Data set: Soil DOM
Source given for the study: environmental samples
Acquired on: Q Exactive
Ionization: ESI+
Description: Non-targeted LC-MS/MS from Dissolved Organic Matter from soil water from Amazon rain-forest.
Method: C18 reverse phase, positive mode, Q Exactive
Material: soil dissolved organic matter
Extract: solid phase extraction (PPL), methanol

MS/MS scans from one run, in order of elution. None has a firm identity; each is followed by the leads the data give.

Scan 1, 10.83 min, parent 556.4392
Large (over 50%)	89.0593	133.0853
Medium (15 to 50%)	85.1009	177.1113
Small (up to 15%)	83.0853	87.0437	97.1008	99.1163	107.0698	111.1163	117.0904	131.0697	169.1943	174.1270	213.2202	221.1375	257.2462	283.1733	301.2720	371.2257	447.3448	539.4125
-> [M+NH4]+ of C28H58O9; a weak lead is Octaethylene glycol monododecyl ether, CCCCCCCCCCCCOCCOCCOCCOCCOCCOCCOCCOCCO or something close to it. Likely class: Organooxygen compounds.
Candidates for C28H58O9 [M+NH4]+, with the chance of each: Octaethylene glycol monododecyl ether, CCCCCCCCCCCCOCCOCCOCCOCCOCCOCCOCCOCCO 58% | not listed 42%
Peak formulas, by exact mass: m/z 85.1009 C6H13+ | m/z 87.0437 C4H7O2+ | m/z 89.0593 C4H9O2+ | m/z 97.1008 C7H13+ | m/z 117.0904 C6H13O2+ | m/z 133.0853 C6H13O3+ | m/z 177.1113 C8H17O4+ | m/z 257.2462 C16H33O2+ | m/z 371.2257 C16H35O9+ | m/z 539.4125 C28H59O9+ (NH3 lost)

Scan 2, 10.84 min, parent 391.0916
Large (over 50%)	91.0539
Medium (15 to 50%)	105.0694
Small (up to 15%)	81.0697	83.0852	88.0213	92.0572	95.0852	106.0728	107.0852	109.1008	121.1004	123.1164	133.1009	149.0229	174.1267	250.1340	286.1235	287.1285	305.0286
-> Ranked ion formulas (unconfirmed): C16H20N2NaO6S+ (85% of fragment height). Small ions: 105.0694 C8H9+, 91.0539 C7H7+.

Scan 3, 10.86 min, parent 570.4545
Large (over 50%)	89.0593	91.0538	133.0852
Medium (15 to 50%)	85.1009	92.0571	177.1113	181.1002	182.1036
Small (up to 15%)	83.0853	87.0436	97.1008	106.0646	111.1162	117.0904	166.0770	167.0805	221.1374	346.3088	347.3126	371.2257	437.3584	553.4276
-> Best ion formula, uncertain: C29H64NO9+.
Peak formulas, by exact mass: m/z 85.1009 C6H13+ | m/z 89.0593 C4H9O2+ | m/z 91.0538 C7H7+ | m/z 117.0904 C6H13O2+ | m/z 133.0852 C6H13O3+ | m/z 177.1113 C8H17O4+ | m/z 181.1002 C14H13+ | m/z 371.2257 C16H35O9+ | m/z 553.4276 C29H61O9+ (NH3 lost)

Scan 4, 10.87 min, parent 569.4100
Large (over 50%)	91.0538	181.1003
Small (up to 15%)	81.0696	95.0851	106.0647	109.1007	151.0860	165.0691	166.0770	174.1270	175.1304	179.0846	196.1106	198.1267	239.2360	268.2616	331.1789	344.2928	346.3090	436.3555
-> Small ions: 106.0647 C7H8N+, 91.0538 C7H7+.

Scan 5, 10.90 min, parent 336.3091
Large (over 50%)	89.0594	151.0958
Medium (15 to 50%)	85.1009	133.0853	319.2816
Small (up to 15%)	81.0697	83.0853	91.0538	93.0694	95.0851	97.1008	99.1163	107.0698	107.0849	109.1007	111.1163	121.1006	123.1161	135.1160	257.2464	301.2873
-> Likely Triethylene Glycol Monododecyl Ether, CCCCCCCCCCCCOCCOCCOCCO or a close isomer (C18H38O4, [M+NH4]+). Likely class: Organooxygen compounds.
Candidates for C18H38O4 [M+NH4]+, with the chance of each: Triethylene Glycol Monododecyl Ether, CCCCCCCCCCCCOCCOCCOCCO 72% | 2-[2-[2-(10-methylundecoxy)ethoxy]ethoxy]ethanol, CC(C)CCCCCCCCCOCCOCCOCCO 6% | 2-[2-[2-(3-methylundecoxy)ethoxy]ethoxy]ethanol, CCCCCCCCC(C)CCOCCOCCOCCO 5% | 2-[2-[2-(9-methylundecoxy)ethoxy]ethoxy]ethanol, CCC(C)CCCCCCCCOCCOCCOCCO 4% | 2-[2-[2-(5-methylundecoxy)ethoxy]ethoxy]ethanol, CCCCCCC(C)CCCCOCCOCCOCCO 3% | not listed 10%
Peak formulas, by exact mass: m/z 81.0697 C6H9+ | m/z 85.1009 C6H13+ | m/z 95.0851 C7H11+ | m/z 97.1008 C7H13+ | m/z 107.0698 C4H11O3+ | m/z 151.0958 C6H15O4+

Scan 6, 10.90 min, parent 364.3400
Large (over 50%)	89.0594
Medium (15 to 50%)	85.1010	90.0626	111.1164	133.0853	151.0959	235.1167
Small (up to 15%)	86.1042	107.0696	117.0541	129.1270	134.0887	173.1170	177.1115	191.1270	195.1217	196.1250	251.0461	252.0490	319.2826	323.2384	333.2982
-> [M+NH4]+ of C20H42O4; a weak lead is 2-[2-(2-tetradecoxyethoxy)ethoxy]ethanol, CCCCCCCCCCCCCCOCCOCCOCCO or something close to it. Likely class: Organooxygen compounds.
Candidates for C20H42O4 [M+NH4]+, with the chance of each: 2-[2-(2-tetradecoxyethoxy)ethoxy]ethanol, CCCCCCCCCCCCCCOCCOCCOCCO 51% | not listed 49%
Peak formulas, by exact mass: m/z 85.1010 C6H13+ | m/z 107.0696 C4H11O3+ | m/z 111.1164 C8H15+ | m/z 129.1270 C8H17O+ | m/z 151.0959 C6H15O4+ | m/z 191.1270 C9H19O4+ | m/z 319.2826 C18H39O4+ (C2H7N lost) | m/z 333.2982 C19H41O4+ (CH5N lost)

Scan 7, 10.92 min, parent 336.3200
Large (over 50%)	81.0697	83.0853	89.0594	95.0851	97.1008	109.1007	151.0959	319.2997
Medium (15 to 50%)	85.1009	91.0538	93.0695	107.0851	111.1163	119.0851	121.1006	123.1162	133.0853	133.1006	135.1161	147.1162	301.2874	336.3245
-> Small ions: 135.1161 C10H15+, 133.1006 C10H13+, 133.0853 C6H13O3+, 123.1162 C9H15+, 121.1006 C9H13+, 119.0851 C9H11+, 111.1163 C8H15+, 109.1007 C8H13+, 107.0851 C8H11+, 97.1008 C7H13+, 95.0851 C7H11+, 93.0695 C7H9+, 91.0538 C7H7+, 89.0594 C4H9O2+, 85.1009 C6H13+, 83.0853 C6H11+, 81.0697 C6H9+.

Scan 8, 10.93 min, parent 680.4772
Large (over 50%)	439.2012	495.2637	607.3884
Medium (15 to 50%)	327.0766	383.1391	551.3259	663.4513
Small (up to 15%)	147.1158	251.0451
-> Likely Tris(2,4-di-tert-butylphenyl)phosphate, CC(C)(C)c1ccc(OP(=O)(Oc2ccc(C(C)(C)C)cc2C(C)(C)C)Oc2ccc(C(C)(C)C)cc2C(C)(C)C)c(C(C)(C)C)c1 (C42H63O4P, [M+NH4]+). Likely class: Organic phosphoric acids and derivatives.
Candidates for C42H63O4P [M+NH4]+, with the chance of each: Tris(2,4-di-tert-butylphenyl)phosphate, CC(C)(C)c1ccc(OP(=O)(Oc2ccc(C(C)(C)C)cc2C(C)(C)C)Oc2ccc(C(C)(C)C)cc2C(C)(C)C)c(C(C)(C)C)c1 74% | not listed 26%
Peak formulas, by exact mass: m/z 327.0766 C18H16O4P+ | m/z 383.1391 C22H24O4P+ | m/z 439.2012 C26H32O4P+ | m/z 495.2637 C30H40O4P+ | m/z 551.3259 C34H48O4P+ | m/z 607.3884 C38H56O4P+ (C4H11N lost) | m/z 663.4513 C42H64O4P+ (NH3 lost)

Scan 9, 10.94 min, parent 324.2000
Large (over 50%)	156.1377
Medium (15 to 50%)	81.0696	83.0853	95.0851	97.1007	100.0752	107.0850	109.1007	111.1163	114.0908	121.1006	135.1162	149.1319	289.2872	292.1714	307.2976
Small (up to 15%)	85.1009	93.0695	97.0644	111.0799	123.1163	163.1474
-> Best ion formula, uncertain: C14H30NO7+. The call may need more than this one scan.
Peak formulas, by exact mass: m/z 81.0696 C6H9+ | m/z 83.0853 C6H11+ | m/z 85.1009 C6H13+ | m/z 93.0695 C7H9+ | m/z 95.0851 C7H11+ | m/z 97.0644 C6H9O+ | m/z 97.1007 C7H13+ | m/z 107.0850 C8H11+ | m/z 109.1007 C8H13+ | m/z 111.0799 C7H11O+ | m/z 111.1163 C8H15+ | m/z 121.1006 C9H13+ | m/z 123.1163 C9H15+ | m/z 135.1162 C10H15+ | m/z 149.1319 C11H17+ | m/z 156.1377 C9H18NO+ | m/z 163.1474 C12H19+

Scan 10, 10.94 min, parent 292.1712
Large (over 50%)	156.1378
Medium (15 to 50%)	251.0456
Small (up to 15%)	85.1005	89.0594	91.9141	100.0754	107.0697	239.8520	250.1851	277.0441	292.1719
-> Ranked ion formulas (unconfirmed): C17H26NOS+ (51% of fragment height). Small ions: 156.1378 C9H18NO+, 100.0754 C5H10NO+.

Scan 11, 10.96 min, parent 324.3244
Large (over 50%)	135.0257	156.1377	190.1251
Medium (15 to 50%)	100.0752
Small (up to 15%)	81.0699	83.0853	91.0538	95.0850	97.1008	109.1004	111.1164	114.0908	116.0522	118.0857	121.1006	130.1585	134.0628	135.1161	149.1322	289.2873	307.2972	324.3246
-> Best ion formula, uncertain: C21H42NO+. Another ion of the same compound would help confirm this. Much of the strong signal is not assigned to this ion.

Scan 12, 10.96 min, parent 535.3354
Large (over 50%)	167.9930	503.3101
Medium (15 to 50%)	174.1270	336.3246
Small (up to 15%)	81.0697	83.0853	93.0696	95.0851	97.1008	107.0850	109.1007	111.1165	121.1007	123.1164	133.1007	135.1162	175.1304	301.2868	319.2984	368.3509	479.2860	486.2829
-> Losses from the precursor: CH4O to 503.3101. Small ions: 174.1270 C12H16N+, 109.1007 C8H13+, 97.1008 C7H13+, 95.0851 C7H11+, 83.0853 C6H11+, 81.0697 C6H9+.

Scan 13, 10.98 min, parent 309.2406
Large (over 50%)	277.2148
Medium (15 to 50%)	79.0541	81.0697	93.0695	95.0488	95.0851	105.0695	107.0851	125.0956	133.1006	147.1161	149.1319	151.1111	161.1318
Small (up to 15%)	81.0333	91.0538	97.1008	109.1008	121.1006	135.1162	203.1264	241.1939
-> Likely the lipid FA 18:3;O methyl ester (C19H32O3, [M+H]+).
Peak formulas, by exact mass: m/z 79.0541 C6H7+ | m/z 81.0333 C5H5O+ | m/z 81.0697 C6H9+ | m/z 91.0538 C7H7+ | m/z 93.0695 C7H9+ | m/z 95.0488 C6H7O+ | m/z 95.0851 C7H11+ | m/z 97.1008 C7H13+ | m/z 105.0695 C8H9+ | m/z 107.0851 C8H11+ | m/z 109.1008 C8H13+ | m/z 121.1006 C9H13+ | m/z 125.0956 C8H13O+ | m/z 133.1006 C10H13+ | m/z 135.1162 C10H15+ | m/z 147.1161 C11H15+ | m/z 149.1319 C11H17+ | m/z 151.1111 C10H15O+ | m/z 161.1318 C12H17+ | m/z 241.1939 C18H25+ (CH8O3 lost) | m/z 277.2148 C18H29O2+ (CH4O lost)

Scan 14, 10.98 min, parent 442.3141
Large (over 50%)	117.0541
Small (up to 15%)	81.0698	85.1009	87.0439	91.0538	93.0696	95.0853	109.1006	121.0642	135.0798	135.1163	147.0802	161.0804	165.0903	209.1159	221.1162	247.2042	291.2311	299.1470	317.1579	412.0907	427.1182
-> [M+NH4]+ of C24H40O6; a weak lead is CCCCCCCCCc1ccc(OCCOCCOCCOCC(=O)OC)cc1 or something close to it. Likely class: Phenol ethers.
Candidates for C24H40O6 [M+NH4]+, with the chance of each: CCCCCCCCCc1ccc(OCCOCCOCCOCC(=O)OC)cc1 43% | CCCCCCC(C)(C)c1ccc(OCCOCCOCCOCC(=O)OC)cc1 (in silico) 4% | not listed 53%
Peak formulas, by exact mass: m/z 85.1009 C6H13+ | m/z 87.0439 C4H7O2+ | m/z 91.0538 C7H7+ | m/z 117.0541 C5H9O3+ | m/z 121.0642 C8H9O+ | m/z 165.0903 C10H13O2+ | m/z 291.2311 C19H31O2+ | m/z 299.1470 C15H23O6+

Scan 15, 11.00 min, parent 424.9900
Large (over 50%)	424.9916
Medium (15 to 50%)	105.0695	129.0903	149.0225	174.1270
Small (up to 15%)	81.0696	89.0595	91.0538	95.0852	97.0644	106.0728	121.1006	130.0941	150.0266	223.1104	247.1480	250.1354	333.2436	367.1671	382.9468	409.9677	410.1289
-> Small ions: 174.1270 C12H16N+, 129.0903 C7H13O2+, 105.0695 C8H9+, 97.0644 C6H9O+, 95.0852 C7H11+, 91.0538 C7H7+.

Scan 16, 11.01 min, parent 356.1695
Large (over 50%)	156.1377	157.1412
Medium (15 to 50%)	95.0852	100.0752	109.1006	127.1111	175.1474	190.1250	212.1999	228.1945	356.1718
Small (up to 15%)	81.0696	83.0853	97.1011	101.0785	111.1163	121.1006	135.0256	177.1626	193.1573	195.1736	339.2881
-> Small ions: 156.1377 C9H18NO+, 127.1111 C8H15O+, 121.1006 C9H13+, 111.1163 C8H15+, 109.1006 C8H13+, 100.0752 C5H10NO+, 97.1011 C7H13+, 95.0852 C7H11+, 83.0853 C6H11+, 81.0696 C6H9+.

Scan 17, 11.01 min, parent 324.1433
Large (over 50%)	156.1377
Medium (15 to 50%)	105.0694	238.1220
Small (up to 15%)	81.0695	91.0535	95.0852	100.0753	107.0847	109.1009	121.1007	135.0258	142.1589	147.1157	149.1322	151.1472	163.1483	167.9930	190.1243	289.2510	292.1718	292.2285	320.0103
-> Ranked ion formulas (unconfirmed): C17H26NOS2+ (74% of fragment height); C16H22NO6+ (67% of fragment height). The first would be C17H25NOS2 as [M+H]+. Under C17H26NOS2+: peaks explained: 292.1718 C17H26NOS+, 190.1243 C9H20NOS+, 167.9930 C7H6NS2+, 156.1377 C9H18NO+, 149.1322 C11H17+, 147.1157 C11H15+, 142.1589 C9H20N+, 135.0258 C8H7S+, 109.1009 C8H13+, 105.0694 C8H9+, 100.0753 C5H10NO+, 95.0852 C7H11+, 81.0695 C6H9+.

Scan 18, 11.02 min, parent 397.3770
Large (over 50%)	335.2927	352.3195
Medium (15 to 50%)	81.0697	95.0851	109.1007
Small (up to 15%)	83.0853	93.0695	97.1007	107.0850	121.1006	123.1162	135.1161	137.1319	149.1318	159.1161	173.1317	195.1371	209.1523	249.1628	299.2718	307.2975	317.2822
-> Ranked ion formulas (unconfirmed): C24H49N2O2+ (76% of fragment height). Losses from the precursor: C2H7N to 352.3195. Small ions: 173.1317 C13H17+, 159.1161 C12H15+, 149.1318 C11H17+, 137.1319 C10H17+, 135.1161 C10H15+, 123.1162 C9H15+, 121.1006 C9H13+, 109.1007 C8H13+, 107.0850 C8H11+, 97.1007 C7H13+, 95.0851 C7H11+, 93.0695 C7H9+, 83.0853 C6H11+, 81.0697 C6H9+.

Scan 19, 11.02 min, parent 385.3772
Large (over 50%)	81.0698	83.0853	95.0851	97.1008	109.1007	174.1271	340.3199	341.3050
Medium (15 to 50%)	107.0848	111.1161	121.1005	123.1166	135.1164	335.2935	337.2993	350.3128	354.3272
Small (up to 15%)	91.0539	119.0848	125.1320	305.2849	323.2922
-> Ranked ion formulas (unconfirmed): C23H49N2O2+ (73% of fragment height). Losses from the precursor: C2H7N to 340.3199. Small ions: 174.1271 C12H16N+, 135.1164 C10H15+, 125.1320 C9H17+, 123.1166 C9H15+, 121.1005 C9H13+, 119.0848 C9H11+, 111.1161 C8H15+, 109.1007 C8H13+, 107.0848 C8H11+, 97.1008 C7H13+, 95.0851 C7H11+, 91.0539 C7H7+, 83.0853 C6H11+, 81.0698 C6H9+.

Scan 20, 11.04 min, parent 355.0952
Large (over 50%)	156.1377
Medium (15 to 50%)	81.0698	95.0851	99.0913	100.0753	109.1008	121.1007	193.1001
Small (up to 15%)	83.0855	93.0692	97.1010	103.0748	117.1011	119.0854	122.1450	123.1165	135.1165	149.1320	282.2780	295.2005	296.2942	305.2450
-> Ranked ion formulas (unconfirmed): C17H21Cl2N2O2+ (83% of fragment height). Small ions: 149.1320 C11H17+, 135.1165 C10H15+, 123.1165 C9H15+, 121.1007 C9H13+, 119.0854 C9H11+, 109.1008 C8H13+, 103.0748 C5H11O2+, 100.0753 C5H10NO+, 99.0913 C5H11N2+, 97.1010 C7H13+, 95.0851 C7H11+, 93.0692 C7H9+, 83.0855 C6H11+, 81.0698 C6H9+.

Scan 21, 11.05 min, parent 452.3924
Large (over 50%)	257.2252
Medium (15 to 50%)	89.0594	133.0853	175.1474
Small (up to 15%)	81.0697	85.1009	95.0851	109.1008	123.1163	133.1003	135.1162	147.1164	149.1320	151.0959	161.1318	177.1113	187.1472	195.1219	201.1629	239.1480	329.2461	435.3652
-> Composition C24H54NO6+; not identified further. Likely class: Organooxygen compounds.
Peak formulas, by exact mass: m/z 85.1009 C6H13+ | m/z 109.1008 C8H13+ | m/z 123.1163 C9H15+ | m/z 133.1003 C10H13+ | m/z 135.1162 C10H15+ | m/z 147.1164 C11H15+ | m/z 161.1318 C12H17+ | m/z 175.1474 C13H19+ | m/z 187.1472 C14H19+ | m/z 195.1219 C8H19O5+ | m/z 239.1480 C10H23O6+ | m/z 435.3652 C24H51O6+ (NH3 lost)

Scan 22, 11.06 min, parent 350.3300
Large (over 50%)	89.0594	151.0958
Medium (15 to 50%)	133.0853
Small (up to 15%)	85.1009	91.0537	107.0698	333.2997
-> Small ions: 133.0853 C6H13O3+, 89.0594 C4H9O2+, 85.1009 C6H13+.
